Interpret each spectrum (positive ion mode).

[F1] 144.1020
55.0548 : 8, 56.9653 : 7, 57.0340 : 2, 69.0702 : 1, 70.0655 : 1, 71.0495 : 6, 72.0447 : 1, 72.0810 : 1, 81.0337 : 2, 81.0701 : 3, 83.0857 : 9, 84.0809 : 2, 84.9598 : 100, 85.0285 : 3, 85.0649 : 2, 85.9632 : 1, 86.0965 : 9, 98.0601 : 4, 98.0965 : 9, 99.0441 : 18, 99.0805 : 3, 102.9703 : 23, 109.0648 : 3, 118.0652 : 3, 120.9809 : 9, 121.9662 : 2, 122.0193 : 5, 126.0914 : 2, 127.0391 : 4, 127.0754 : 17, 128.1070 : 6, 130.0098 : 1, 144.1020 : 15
Best ion formula, uncertain: C7H14NO2+. Some main peaks are unassigned, so the spectrum may be mixed. tR 1.2 min.

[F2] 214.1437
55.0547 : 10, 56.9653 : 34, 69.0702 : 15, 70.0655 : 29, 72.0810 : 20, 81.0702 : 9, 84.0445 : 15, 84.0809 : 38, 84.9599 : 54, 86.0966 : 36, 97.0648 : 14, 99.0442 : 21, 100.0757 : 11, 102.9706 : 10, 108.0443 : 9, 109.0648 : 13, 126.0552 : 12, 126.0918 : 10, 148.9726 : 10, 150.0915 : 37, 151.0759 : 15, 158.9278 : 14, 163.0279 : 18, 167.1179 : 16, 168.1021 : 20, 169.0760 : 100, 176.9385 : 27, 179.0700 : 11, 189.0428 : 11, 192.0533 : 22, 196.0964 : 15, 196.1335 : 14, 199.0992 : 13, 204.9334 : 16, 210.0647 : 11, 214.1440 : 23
Best ion formula, uncertain: C11H20NO3+. tR 1.2 min.

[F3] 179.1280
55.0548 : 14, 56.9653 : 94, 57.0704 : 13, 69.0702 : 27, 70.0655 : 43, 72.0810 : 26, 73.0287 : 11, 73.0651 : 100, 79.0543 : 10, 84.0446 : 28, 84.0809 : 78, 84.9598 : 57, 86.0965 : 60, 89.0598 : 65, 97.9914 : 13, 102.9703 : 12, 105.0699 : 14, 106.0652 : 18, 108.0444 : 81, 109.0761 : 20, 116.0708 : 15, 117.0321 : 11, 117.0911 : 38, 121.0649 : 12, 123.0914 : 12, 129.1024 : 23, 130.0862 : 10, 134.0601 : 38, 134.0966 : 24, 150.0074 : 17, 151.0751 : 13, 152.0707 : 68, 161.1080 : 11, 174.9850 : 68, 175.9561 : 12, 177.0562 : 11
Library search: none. Formula: undetermined. Fragments with one fitting formula: 134.0966 C9H12N+, 123.0914 C7H11N2+, 109.0761 C6H9N2+, 106.0652 C7H8N+, 89.0598 C4H9O2+, 86.0965 C5H12N+, 84.0809 C5H10N+, 73.0651 C4H9O+, 72.0810 C4H10N+, 70.0655 C4H8N+, 57.0704 C4H9+. tR 1.2 min.

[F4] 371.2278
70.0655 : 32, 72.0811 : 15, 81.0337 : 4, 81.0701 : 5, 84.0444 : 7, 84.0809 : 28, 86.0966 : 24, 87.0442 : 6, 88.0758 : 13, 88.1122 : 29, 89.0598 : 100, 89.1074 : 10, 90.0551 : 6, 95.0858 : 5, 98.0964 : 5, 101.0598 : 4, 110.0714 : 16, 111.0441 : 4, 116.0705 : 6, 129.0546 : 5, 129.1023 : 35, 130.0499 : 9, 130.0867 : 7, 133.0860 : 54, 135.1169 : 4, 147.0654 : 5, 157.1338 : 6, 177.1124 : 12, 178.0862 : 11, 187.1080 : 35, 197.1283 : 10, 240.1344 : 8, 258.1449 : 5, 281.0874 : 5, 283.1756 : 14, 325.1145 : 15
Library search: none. Tentative formulas, best first: C17H31N4O5+, score 0.16. Fragments with one fitting formula: 157.1338 C8H17N2O+, 133.0860 C6H13O3+, 130.0867 C6H12NO2+, 130.0499 C5H8NO3+, 116.0705 C5H10NO2+, 98.0964 C6H12N+, 90.0551 C3H8NO2+, 89.1074 C4H13N2+, 89.0598 C4H9O2+, 88.1122 C5H14N+, 88.0758 C4H10NO+, 87.0442 C4H7O2+, 86.0966 C5H12N+, 84.0809 C5H10N+, 84.0444 C4H6NO+, 72.0811 C4H10N+, 70.0655 C4H8N+. tR 1.2 min.

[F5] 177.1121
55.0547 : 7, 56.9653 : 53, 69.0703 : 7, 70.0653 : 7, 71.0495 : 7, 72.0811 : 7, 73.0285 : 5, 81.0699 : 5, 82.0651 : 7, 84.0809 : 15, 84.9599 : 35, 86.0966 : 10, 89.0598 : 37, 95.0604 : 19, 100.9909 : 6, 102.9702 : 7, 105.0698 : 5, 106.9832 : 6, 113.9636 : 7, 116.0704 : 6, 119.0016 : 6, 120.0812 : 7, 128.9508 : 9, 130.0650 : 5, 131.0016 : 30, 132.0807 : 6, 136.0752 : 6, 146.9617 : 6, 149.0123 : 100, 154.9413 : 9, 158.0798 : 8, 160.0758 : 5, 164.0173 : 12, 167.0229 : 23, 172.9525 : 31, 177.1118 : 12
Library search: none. Formula: undetermined. Fragments with one fitting formula: 132.0807 C9H10N+, 130.0650 C9H8N+, 120.0812 C8H10N+, 116.0704 C5H10NO2+, 95.0604 C5H7N2+, 89.0598 C4H9O2+, 86.0966 C5H12N+, 84.0809 C5H10N+, 82.0651 C5H8N+, 73.0285 C3H5O2+, 72.0811 C4H10N+, 71.0495 C4H7O+, 70.0653 C4H8N+, 69.0703 C5H9+, 55.0547 C4H7+. tR 1.2 min.

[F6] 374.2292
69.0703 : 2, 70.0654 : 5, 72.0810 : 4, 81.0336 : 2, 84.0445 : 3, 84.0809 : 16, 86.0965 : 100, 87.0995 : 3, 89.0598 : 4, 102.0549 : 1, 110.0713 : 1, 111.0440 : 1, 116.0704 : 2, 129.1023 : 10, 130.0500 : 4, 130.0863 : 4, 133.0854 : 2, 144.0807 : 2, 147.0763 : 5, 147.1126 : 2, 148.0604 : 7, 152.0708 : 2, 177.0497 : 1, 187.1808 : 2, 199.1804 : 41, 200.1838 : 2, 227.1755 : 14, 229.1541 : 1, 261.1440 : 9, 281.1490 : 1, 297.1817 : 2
[M+H]+ of C17H31N3O6; a weak lead is Ile-Ile-Glu, CCC(C)C(N)C(=O)NC(C(=O)NC(CCC(=O)O)C(=O)O)C(C)CC or something close to it. Estimated probability 0.51. tR 1.2 min.
Structure candidates for C17H31N3O6 [M+H]+, most likely first: 16% Ile-Ile-Glu, CCC(C)C(N)C(=O)NC(C(=O)NC(CCC(=O)O)C(=O)O)C(C)CC; 10% Leu-Leu-Glu, CC(C)CC(N)C(=O)NC(CC(C)C)C(=O)NC(CCC(=O)O)C(=O)O; 7% Ile-Leu-Glu, CCC(C)C(N)C(=O)NC(CC(C)C)C(=O)NC(CCC(=O)O)C(=O)O; 5% Leu-Ile-Glu, CCC(C)C(NC(=O)C(N)CC(C)C)C(=O)NC(CCC(=O)O)C(=O)O; 62% something else
Peak assignments: m/z 261.1440 C11H21N2O5+; m/z 227.1755 C12H23N2O2+; m/z 199.1804 C11H23N2O+; m/z 148.0604 C5H10NO4+; m/z 147.0763 C5H11N2O3+; m/z 130.0863 C6H12NO2+; m/z 130.0500 C5H8NO3+; m/z 129.1023 C6H13N2O+; m/z 89.0598 C4H9O2+; m/z 86.0965 C5H12N+; m/z 84.0809 C5H10N+; m/z 72.0810 C4H10N+; m/z 70.0654 C4H8N+

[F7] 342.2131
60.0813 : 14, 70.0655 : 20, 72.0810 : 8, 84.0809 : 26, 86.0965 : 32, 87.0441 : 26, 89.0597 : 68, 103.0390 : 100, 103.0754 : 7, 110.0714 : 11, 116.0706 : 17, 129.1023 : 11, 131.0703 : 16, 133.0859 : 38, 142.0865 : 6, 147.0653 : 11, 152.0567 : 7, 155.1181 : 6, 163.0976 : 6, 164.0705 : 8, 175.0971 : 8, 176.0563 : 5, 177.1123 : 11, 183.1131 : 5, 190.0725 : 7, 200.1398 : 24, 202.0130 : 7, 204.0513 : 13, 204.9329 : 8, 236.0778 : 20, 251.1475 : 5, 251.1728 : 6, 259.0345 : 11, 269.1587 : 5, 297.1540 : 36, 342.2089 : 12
Best ion formula, uncertain: C14H32NO8+. Estimated probability 0.81. tR 1.2 min.
Peak assignments: m/z 342.2089 C14H32NO8+ (precursor); m/z 297.1540 C12H25O8+ loss of C2H7N; m/z 269.1587 C11H25O7+ loss of C3H7NO; m/z 251.1475 C11H23O6+ loss of C3H9NO2; m/z 177.1123 C8H17O4+; m/z 176.0563 C6H10NO5+; m/z 175.0971 C8H15O4+; m/z 164.0705 C9H10NO2+; m/z 147.0653 C6H11O4+; m/z 133.0859 C6H13O3+; m/z 131.0703 C6H11O3+; m/z 103.0754 C5H11O2+; m/z 103.0390 C4H7O3+; m/z 89.0597 C4H9O2+; m/z 87.0441 C4H7O2+

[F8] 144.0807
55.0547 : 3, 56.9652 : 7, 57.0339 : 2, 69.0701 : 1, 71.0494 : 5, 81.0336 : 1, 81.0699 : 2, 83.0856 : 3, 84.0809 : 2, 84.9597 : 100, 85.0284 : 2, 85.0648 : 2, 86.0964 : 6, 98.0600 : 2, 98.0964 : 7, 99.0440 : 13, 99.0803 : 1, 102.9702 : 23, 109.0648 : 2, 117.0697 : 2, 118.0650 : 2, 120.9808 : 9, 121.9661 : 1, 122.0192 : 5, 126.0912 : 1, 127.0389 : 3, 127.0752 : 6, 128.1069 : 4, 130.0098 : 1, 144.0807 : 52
Best ion formula, uncertain: C10H10N+. The call may need more than this one scan. Some main peaks are unassigned, so the spectrum may be mixed. tR 1.2 min.

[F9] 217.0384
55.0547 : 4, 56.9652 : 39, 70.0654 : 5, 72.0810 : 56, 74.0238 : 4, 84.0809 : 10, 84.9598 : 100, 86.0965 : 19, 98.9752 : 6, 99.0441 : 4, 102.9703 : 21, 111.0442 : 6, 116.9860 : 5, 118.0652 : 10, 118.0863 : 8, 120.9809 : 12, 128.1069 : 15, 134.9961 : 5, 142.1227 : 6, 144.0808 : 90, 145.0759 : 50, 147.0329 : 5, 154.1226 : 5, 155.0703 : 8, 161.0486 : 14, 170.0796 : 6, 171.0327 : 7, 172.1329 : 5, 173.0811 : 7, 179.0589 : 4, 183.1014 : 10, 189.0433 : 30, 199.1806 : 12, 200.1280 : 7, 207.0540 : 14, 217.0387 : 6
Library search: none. Formula: undetermined. Precursor loses CO to 189.0433. Fragments with one fitting formula: 84.0809 C5H10N+, 70.0654 C4H8N+. tR 1.3 min.

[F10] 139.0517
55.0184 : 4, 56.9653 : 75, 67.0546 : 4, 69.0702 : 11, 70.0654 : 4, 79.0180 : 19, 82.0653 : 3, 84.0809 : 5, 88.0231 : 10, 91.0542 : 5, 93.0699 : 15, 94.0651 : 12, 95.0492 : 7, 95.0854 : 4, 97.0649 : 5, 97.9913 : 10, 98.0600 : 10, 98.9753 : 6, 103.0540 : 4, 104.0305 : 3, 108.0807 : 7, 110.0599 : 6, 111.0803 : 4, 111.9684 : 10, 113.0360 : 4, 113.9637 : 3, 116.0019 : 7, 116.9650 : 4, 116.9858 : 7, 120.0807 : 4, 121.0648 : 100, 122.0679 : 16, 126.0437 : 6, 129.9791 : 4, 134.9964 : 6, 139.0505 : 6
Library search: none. Formula: undetermined. Fragments with one fitting formula: 79.0180 C5H3O+. tR 1.3 min.

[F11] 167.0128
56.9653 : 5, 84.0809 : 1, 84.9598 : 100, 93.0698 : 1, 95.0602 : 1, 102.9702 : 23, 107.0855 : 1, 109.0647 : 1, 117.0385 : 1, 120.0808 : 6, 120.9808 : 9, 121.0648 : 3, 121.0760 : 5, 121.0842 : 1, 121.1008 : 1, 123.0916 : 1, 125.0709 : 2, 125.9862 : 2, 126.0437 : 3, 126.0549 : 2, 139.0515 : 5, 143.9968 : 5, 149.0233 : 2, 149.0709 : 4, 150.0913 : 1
Reads as calcium adduct ion (CaC5H7N2O2+). This scan alone may not settle the call. Estimated probability 0.84. tR 1.3 min.

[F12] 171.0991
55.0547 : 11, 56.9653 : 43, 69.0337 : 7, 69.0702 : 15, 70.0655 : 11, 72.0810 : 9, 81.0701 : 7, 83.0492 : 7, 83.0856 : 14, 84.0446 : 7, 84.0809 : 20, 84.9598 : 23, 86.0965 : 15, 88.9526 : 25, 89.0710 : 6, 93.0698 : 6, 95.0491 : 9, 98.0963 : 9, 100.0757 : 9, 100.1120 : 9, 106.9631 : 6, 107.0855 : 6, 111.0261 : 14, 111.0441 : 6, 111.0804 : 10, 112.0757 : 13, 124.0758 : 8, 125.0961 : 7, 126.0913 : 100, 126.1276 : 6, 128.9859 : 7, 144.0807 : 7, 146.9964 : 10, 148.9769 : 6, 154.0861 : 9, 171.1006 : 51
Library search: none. Formula: undetermined. Fragments with one fitting formula: 124.0758 C7H10NO+, 98.0963 C6H12N+. tR 1.3 min.

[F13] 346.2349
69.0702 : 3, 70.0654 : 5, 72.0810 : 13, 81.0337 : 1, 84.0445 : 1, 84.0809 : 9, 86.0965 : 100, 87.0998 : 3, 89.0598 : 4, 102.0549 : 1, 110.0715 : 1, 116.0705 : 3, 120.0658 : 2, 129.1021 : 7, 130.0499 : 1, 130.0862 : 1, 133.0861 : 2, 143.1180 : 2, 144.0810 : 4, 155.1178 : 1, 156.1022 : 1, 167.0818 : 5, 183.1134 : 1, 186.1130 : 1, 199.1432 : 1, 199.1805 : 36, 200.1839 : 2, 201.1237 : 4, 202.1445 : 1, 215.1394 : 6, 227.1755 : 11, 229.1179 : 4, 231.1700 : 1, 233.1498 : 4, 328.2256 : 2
[M+H]+ of C16H31N3O5; a weak lead is Leu-Leu-Thr, CC(C)CC(N)C(=O)NC(CC(C)C)C(=O)NC(C(=O)O)C(C)O or something close to it. Estimated probability 0.50. tR 1.3 min.
Peak assignments: m/z 233.1498 C10H21N2O4+; m/z 227.1755 C12H23N2O2+; m/z 215.1394 C10H19N2O3+; m/z 199.1805 C11H23N2O+; m/z 167.0818 C8H11N2O2+; m/z 129.1021 C6H13N2O+; m/z 86.0965 C5H12N+; m/z 84.0809 C5H10N+; m/z 72.0810 C4H10N+; m/z 70.0654 C4H8N+

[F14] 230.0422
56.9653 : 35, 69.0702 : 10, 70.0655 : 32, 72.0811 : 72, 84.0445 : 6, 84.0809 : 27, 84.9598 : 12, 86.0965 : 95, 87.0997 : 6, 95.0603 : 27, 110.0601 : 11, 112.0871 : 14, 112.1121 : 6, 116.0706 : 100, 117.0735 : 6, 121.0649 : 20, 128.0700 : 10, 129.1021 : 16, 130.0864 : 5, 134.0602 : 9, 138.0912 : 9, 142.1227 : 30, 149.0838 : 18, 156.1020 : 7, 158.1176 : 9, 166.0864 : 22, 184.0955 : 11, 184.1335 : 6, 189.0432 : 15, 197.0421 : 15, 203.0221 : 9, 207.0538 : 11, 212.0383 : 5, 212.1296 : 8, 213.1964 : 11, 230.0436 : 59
Composition C10H9NNaO4+; not identified further. Another ion of the same compound would help confirm this. Some main peaks are unassigned, so the spectrum may be mixed. tR 1.3 min.

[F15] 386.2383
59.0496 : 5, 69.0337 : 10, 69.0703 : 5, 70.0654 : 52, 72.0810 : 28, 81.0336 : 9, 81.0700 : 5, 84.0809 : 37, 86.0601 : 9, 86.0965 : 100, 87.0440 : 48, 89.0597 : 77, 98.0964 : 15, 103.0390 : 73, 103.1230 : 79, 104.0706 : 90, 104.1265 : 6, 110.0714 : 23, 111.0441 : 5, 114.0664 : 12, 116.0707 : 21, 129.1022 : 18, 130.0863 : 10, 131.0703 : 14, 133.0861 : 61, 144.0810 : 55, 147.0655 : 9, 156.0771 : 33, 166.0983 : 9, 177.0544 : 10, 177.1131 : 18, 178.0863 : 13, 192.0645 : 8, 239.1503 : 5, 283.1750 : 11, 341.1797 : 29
Best ion formula, uncertain: C16H36NO9+. This scan alone may not settle the call. Estimated probability 0.88. tR 1.3 min.
Peak assignments: m/z 341.1797 C14H29O9+ loss of C2H7N; m/z 283.1750 C12H27O7+; m/z 239.1503 C10H23O6+; m/z 192.0645 C10H10NO3+; m/z 178.0863 C10H12NO2+; m/z 177.1131 C8H17O4+; m/z 177.0544 C10H9O3+; m/z 147.0655 C6H11O4+; m/z 133.0861 C6H13O3+; m/z 131.0703 C6H11O3+; m/z 111.0441 C6H7O2+; m/z 103.0390 C4H7O3+; m/z 89.0597 C4H9O2+; m/z 87.0440 C4H7O2+; m/z 81.0700 C6H9+; m/z 81.0336 C5H5O+; m/z 69.0703 C5H9+; m/z 69.0337 C4H5O+; m/z 59.0496 C3H7O+

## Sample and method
Organism: Homo sapiens
Mass spectrometer: Q Exactive
Study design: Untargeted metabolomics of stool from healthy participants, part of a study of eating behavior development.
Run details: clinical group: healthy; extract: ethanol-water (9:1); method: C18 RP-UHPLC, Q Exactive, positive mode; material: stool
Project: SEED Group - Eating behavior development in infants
Tags: Metabolomics
MassIVE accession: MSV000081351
